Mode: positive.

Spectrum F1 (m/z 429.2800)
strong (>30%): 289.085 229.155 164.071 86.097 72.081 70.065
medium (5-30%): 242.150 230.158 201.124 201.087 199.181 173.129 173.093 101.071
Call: By mass alone: 101.071 C4H9N2O+, 86.097 C5H12N+, 72.081 C4H10N+, 70.065 C4H8N+. Commonly read as 86.097 (leucine or isoleucine immonium), 70.065 (proline immonium), though other structures fit. No formula scored well. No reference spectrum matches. Observed at 2.0 min.

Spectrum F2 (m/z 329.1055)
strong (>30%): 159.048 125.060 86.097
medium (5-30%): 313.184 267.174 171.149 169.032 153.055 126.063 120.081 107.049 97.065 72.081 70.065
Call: By mass alone: 120.081 C8H10N+, 86.097 C5H12N+, 72.081 C4H10N+, 70.065 C4H8N+. Commonly read as 86.097 (leucine or isoleucine immonium), 70.065 (proline immonium), though other structures fit. No formula scored well. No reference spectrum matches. Observed at 2.4 min.

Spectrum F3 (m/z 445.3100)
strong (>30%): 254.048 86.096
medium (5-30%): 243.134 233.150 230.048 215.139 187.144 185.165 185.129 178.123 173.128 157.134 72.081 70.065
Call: By mass alone: 86.096 C5H12N+, 72.081 C4H10N+, 70.065 C4H8N+. Commonly read as 86.096 (leucine or isoleucine immonium), 70.065 (proline immonium), though other structures fit. No formula scored well. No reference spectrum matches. Observed at 2.5 min.

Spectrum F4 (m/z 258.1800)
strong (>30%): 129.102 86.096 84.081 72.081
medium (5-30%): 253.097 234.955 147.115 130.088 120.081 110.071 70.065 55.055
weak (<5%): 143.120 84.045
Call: By mass alone: 86.096 C5H12N+, 84.081 C5H10N+, 72.081 C4H10N+, 70.065 C4H8N+, 55.055 C4H7+. Commonly read as 86.096 (leucine or isoleucine immonium), 84.081 (lysine or pipecolate immonium), 70.065 (proline immonium), though other structures fit. Tentative formulas, best first: C12H24N3O3+ 0.08. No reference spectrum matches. Observed at 1.4 min.

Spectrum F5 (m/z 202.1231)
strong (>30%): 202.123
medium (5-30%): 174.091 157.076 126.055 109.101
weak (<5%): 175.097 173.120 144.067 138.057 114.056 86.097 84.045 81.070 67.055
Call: Best ion formula, uncertain: C13H16NO+. This spectrum alone may not be enough to confirm it. Observed at 2.6 min.
Peak formulas, by exact mass: 67.055 C5H7+; 81.070 C6H9+; 84.045 C4H6NO+; 86.097 C5H12N+; 109.101 C8H13+ (loss of C5H3NO); 173.120 C12H15N+•; 174.091 C11H12NO+ (loss of C2H4); 202.123 C13H16NO+ precursor

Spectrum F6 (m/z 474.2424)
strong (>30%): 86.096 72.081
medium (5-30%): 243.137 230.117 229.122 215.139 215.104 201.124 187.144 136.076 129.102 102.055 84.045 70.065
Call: By mass alone: 136.076 C8H10NO+, 102.055 C4H8NO2+, 86.096 C5H12N+, 84.045 C4H6NO+, 72.081 C4H10N+, 70.065 C4H8N+. Commonly read as 86.096 (leucine or isoleucine immonium), 70.065 (proline immonium), though other structures fit. No formula scored well. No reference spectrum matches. Observed at 1.9 min.

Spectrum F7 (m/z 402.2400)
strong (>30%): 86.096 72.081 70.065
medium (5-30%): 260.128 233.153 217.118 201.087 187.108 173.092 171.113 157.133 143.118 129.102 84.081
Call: By mass alone: 86.096 C5H12N+, 84.081 C5H10N+, 72.081 C4H10N+, 70.065 C4H8N+. Commonly read as 86.096 (leucine or isoleucine immonium), 70.065 (proline immonium), though other structures fit. No formula scored well. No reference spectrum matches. Observed at 1.5 min.

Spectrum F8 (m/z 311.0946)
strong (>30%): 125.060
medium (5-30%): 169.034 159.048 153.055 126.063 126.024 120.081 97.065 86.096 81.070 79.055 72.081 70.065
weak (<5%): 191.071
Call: By mass alone: 120.081 C8H10N+, 86.096 C5H12N+, 81.070 C6H9+, 79.055 C6H7+, 72.081 C4H10N+, 70.065 C4H8N+. Commonly read as 120.081 (phenylalanine immonium), 86.096 (leucine or isoleucine immonium), though other structures fit. No formula scored well. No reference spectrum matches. Observed at 2.4 min.

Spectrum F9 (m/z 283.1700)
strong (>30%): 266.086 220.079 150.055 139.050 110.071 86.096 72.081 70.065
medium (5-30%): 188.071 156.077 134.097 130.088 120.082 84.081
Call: By mass alone: 134.097 C9H12N+, 86.096 C5H12N+, 84.081 C5H10N+, 72.081 C4H10N+, 70.065 C4H8N+. Commonly read as 86.096 (leucine or isoleucine immonium), 84.081 (lysine or pipecolate immonium), 70.065 (proline immonium), though other structures fit. No formula scored well. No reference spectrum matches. Observed at 1.8 min.

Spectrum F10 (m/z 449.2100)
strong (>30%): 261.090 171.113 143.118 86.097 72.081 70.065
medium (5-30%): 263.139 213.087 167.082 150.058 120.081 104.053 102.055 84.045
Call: By mass alone: 120.081 C8H10N+, 102.055 C4H8NO2+, 86.097 C5H12N+, 84.045 C4H6NO+, 72.081 C4H10N+, 70.065 C4H8N+. Commonly read as 120.081 (phenylalanine immonium), 86.097 (leucine or isoleucine immonium), 70.065 (proline immonium), though other structures fit. Tentative formulas, best first: C23H33N2O5S+ 0.18. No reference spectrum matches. Observed at 2.1 min.

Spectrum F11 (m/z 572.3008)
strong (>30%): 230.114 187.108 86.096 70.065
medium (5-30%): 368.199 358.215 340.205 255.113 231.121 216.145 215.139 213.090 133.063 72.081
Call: By mass alone: 86.096 C5H12N+, 72.081 C4H10N+, 70.065 C4H8N+. Commonly read as 86.096 (leucine or isoleucine immonium), 70.065 (proline immonium), though other structures fit. No formula scored well. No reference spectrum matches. Observed at 1.8 min.

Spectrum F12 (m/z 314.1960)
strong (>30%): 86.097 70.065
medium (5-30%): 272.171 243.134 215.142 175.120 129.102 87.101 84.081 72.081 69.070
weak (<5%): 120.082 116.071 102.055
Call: Best ion formula, uncertain: C16H28NO5+. This spectrum alone may not be enough to confirm it. Observed at 2.1 min.
Peak formulas, by exact mass: 69.070 C5H9+; 215.142 C15H19O+ (loss of CH9NO4)

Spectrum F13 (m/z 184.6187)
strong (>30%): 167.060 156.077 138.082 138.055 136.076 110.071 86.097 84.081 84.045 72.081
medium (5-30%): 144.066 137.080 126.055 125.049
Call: No formula scored well. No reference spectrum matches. Observed at 0.4 min.

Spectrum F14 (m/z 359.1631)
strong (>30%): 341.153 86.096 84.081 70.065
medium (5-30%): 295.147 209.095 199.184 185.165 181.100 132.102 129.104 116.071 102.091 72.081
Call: C16H27N2O5S+; most likely C16H26N2O5S as [M+H]+. No structure assigned. Observed at 1.3 min.
Peak formulas, by exact mass: 70.065 C4H8N+; 72.081 C4H10N+; 84.081 C5H10N+; 86.096 C5H12N+; 102.091 C5H12NO+; 116.071 C5H10NO2+; 132.102 C6H14NO2+; 181.100 C6H17N2O2S+; 185.165 C10H21N2O+; 295.147 C15H23N2O2S+ (loss of CH2O2 + H2O); 341.153 C16H25N2O4S+ (loss of H2O)

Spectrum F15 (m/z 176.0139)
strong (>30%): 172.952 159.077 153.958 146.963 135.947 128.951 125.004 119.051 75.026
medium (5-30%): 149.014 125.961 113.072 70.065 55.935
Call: Reads as metal adduct ion. Observed at 1.3 min.

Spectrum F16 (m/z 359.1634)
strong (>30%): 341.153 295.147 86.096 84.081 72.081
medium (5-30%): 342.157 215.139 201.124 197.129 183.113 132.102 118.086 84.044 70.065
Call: C16H27N2O5S+; most likely C16H26N2O5S as [M+H]+. No structure assigned. Observed at 1.8 min.
Peak formulas, by exact mass: 70.065 C4H8N+; 72.081 C4H10N+; 84.044 C4H6NO+; 84.081 C5H10N+; 86.096 C5H12N+; 118.086 C5H12NO2+; 132.102 C6H14NO2+; 183.113 C9H15N2O2+; 197.129 C10H17N2O2+; 201.124 C9H17N2O3+; 215.139 C10H19N2O3+; 295.147 C15H23N2O2S+ (loss of CH2O2 + H2O); 341.153 C16H25N2O4S+ (loss of H2O)

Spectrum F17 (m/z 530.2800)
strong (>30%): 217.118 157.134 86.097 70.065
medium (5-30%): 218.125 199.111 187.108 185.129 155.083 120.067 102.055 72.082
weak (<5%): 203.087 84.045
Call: Best ion formula, uncertain: C23H40N5O9+. Observed at 1.5 min.
Peak formulas, by exact mass: 70.065 C4H8N+; 72.082 C4H10N+; 84.045 C4H6NO+; 86.097 C5H12N+; 102.055 C4H8NO2+; 157.134 C8H17N2O+; 185.129 C9H17N2O2+; 187.108 C8H15N2O3+; 199.111 C14H15O+; 203.087 C16H11+; 217.118 C9H17N2O4+

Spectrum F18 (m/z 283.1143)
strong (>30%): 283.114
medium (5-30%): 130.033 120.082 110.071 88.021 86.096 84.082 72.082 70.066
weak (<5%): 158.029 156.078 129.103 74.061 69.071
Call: By mass alone: 74.061 C3H8NO+, 72.082 C4H10N+, 70.066 C4H8N+, 69.071 C5H9+. Commonly read as 70.066 (proline immonium), though other structures fit. No formula scored well. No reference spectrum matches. Observed at 1.1 min.

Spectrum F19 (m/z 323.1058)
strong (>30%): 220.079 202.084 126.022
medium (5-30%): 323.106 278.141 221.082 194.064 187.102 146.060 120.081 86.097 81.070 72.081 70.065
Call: Neutral losses: C5H7NO3 to 194.064. By mass alone: 120.081 C8H10N+, 86.097 C5H12N+, 81.070 C6H9+, 72.081 C4H10N+, 70.065 C4H8N+. Commonly read as 86.097 (leucine or isoleucine immonium), 70.065 (proline immonium), though other structures fit. No formula scored well. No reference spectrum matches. Observed at 2.8 min.

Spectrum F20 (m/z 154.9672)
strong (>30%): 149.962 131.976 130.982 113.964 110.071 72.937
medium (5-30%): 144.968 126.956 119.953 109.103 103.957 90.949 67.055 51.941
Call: Reads as inorganic or metal-containing ion. Observed at 0.9 min.

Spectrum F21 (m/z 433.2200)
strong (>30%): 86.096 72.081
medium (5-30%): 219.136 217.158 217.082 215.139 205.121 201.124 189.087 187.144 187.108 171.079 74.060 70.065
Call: By mass alone: 86.096 C5H12N+, 74.060 C3H8NO+, 72.081 C4H10N+, 70.065 C4H8N+. Commonly read as 86.096 (leucine or isoleucine immonium), though other structures fit. No formula scored well. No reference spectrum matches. Observed at 1.5 min.

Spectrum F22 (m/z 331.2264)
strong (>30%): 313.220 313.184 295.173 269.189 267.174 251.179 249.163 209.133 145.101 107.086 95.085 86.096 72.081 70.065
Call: By mass alone: 145.101 C11H13+, 107.086 C8H11+, 95.085 C7H11+, 86.096 C5H12N+, 72.081 C4H10N+, 70.065 C4H8N+. Commonly read as 86.096 (leucine or isoleucine immonium), 70.065 (proline immonium), though other structures fit. No formula scored well. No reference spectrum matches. Observed at 2.5 min.

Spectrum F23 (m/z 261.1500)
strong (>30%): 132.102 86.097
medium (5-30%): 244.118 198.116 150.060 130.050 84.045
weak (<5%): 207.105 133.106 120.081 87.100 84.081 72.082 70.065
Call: No formula scored well. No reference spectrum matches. Observed at 1.2 min.

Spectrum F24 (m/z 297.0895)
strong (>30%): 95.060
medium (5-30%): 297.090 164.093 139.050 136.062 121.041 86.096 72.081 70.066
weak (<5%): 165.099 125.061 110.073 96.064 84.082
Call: By mass alone: 95.060 C5H7N2+, 86.096 C5H12N+, 72.081 C4H10N+, 70.066 C4H8N+. No formula scored well. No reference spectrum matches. Observed at 1.1 min.

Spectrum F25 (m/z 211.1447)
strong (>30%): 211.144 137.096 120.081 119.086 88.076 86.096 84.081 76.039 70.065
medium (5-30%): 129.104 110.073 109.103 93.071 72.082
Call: Best ion formula, uncertain: C11H19N2O2+. Observed at 1.3 min.
Peak formulas, by exact mass: 70.065 C4H8N+; 72.082 C4H10N+; 76.039 C2H6NO2+; 84.081 C5H10N+; 86.096 C5H12N+; 88.076 C4H10NO+; 93.071 C7H9+; 119.086 C9H11+ (loss of C2H8N2O2); 120.081 C8H10N+ (loss of C3H9NO2); 137.096 C9H13O+ (loss of C2H6N2O); 211.144 C11H19N2O2+ precursor

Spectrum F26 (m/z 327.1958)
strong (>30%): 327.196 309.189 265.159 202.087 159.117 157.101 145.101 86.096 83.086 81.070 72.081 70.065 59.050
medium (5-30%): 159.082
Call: By mass alone: 159.117 C12H15+, 157.101 C12H13+, 145.101 C11H13+, 86.096 C5H12N+, 83.086 C6H11+, 81.070 C6H9+, 72.081 C4H10N+, 70.065 C4H8N+, 59.050 C3H7O+. Commonly read as 86.096 (leucine or isoleucine immonium), 70.065 (proline immonium), though other structures fit. No formula scored well. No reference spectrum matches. Observed at 2.9 min.

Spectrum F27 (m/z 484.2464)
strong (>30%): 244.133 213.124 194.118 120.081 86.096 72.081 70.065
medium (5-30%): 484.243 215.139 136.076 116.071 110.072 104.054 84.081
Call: By mass alone: 120.081 C8H10N+, 116.071 C5H10NO2+, 86.096 C5H12N+, 84.081 C5H10N+, 72.081 C4H10N+, 70.065 C4H8N+. Commonly read as 120.081 (phenylalanine immonium), 86.096 (leucine or isoleucine immonium), 70.065 (proline immonium), though other structures fit. No formula scored well. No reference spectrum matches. Observed at 2.6 min.

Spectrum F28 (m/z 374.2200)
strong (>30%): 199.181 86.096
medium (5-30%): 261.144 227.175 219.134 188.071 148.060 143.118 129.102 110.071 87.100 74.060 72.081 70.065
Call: By mass alone: 86.096 C5H12N+, 74.060 C3H8NO+, 72.081 C4H10N+, 70.065 C4H8N+. Commonly read as 86.096 (leucine or isoleucine immonium), though other structures fit. No formula scored well. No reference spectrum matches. Observed at 1.7 min.

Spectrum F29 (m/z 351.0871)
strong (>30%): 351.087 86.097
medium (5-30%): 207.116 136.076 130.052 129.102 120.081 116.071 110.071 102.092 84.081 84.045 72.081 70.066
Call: By mass alone: 120.081 C8H10N+, 116.071 C5H10NO2+, 86.097 C5H12N+, 84.081 C5H10N+, 84.045 C4H6NO+, 72.081 C4H10N+, 70.066 C4H8N+. Commonly read as 120.081 (phenylalanine immonium), 86.097 (leucine or isoleucine immonium), 84.081 (lysine or pipecolate immonium), though other structures fit. No formula scored well. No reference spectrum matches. Observed at 2.2 min.

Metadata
Sample origin: Mus musculus
MS platform: Q Exactive
Method: RPLC positive mode Q Exactive
Time: age 11 weeks
Treatment: air (control)
Genotype: Ldlr knockout
Health: healthy
Material: feces
Medium: high-fat diet
Title: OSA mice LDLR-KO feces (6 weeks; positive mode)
